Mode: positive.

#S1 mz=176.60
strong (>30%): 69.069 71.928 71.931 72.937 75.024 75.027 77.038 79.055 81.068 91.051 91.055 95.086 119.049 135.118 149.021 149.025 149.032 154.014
Reads as inorganic or metal-containing ion. This scan alone may not settle the call. Elutes at 6.7 min.

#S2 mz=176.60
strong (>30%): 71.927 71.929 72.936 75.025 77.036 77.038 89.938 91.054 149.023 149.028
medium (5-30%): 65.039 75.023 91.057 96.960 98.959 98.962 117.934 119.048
Reads as inorganic or metal-containing ion. This scan alone may not settle the call. Elutes at 6.8 min.

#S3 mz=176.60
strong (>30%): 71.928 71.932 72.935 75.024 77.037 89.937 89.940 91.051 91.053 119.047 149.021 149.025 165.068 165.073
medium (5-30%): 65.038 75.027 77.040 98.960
Reads as inorganic or metal-containing ion. This scan alone may not settle the call. Elutes at 6.9 min.

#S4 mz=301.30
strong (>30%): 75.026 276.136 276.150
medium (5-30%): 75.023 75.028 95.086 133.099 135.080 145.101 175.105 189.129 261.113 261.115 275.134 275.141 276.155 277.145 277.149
Not annotated. Elutes at 6.9 min.

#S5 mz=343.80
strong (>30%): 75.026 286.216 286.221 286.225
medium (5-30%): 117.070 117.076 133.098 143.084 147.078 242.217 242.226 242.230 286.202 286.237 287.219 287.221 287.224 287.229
Low-mass fragments fit 133.098 C5H13N2O2+, 117.070 C9H9+. Elutes at 6.7 min.

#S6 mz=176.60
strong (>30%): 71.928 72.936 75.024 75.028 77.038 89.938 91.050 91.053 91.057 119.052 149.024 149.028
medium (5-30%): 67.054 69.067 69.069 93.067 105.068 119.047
Reads as inorganic or metal-containing ion. This scan alone may not settle the call. Elutes at 6.8 min.

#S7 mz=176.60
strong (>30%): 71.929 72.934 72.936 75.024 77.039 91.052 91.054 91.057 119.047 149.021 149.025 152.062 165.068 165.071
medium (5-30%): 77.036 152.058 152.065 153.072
Reads as inorganic or metal-containing ion. This scan alone may not settle the call. Elutes at 6.8 min.

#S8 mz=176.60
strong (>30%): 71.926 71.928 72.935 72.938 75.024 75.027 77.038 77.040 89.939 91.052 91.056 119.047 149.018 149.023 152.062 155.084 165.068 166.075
Reads as inorganic or metal-containing ion. This scan alone may not settle the call. Elutes at 6.8 min.

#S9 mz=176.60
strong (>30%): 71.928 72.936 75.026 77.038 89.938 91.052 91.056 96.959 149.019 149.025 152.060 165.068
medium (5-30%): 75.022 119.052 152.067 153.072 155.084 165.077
Reads as inorganic or metal-containing ion. This scan alone may not settle the call. Elutes at 6.8 min.

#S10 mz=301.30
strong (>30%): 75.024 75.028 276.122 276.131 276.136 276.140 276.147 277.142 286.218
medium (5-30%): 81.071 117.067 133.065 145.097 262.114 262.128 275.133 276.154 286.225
Unknown. Elutes at 6.8 min.

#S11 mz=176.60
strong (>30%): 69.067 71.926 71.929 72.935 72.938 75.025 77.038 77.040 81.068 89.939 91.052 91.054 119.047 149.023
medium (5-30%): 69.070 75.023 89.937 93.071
Reads as inorganic or metal-containing ion. This scan alone may not settle the call. Elutes at 6.8 min.

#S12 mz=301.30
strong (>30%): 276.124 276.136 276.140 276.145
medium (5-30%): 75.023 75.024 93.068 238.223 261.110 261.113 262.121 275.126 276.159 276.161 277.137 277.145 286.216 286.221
No confident match or formula. Elutes at 6.8 min.

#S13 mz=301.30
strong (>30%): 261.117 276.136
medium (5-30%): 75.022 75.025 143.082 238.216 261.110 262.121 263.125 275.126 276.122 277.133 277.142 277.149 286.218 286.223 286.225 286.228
No annotation. Elutes at 6.8 min.

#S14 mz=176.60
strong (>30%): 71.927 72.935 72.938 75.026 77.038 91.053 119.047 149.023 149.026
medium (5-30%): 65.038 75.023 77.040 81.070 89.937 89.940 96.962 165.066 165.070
Reads as inorganic or metal-containing ion. This scan alone may not settle the call. Elutes at 6.9 min.

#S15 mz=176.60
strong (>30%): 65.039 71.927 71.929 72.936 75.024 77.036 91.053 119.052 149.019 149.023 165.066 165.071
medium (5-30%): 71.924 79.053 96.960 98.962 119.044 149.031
Reads as inorganic or metal-containing ion. This scan alone may not settle the call. Elutes at 6.8 min.

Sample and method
Species named by the depositors: Water
Preparation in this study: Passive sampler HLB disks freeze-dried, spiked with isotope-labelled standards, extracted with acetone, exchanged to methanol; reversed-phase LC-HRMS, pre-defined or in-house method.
Method: in-house method, reversed-phase LC-HRMS
Material: river water passive sampler extract
Tags: Network
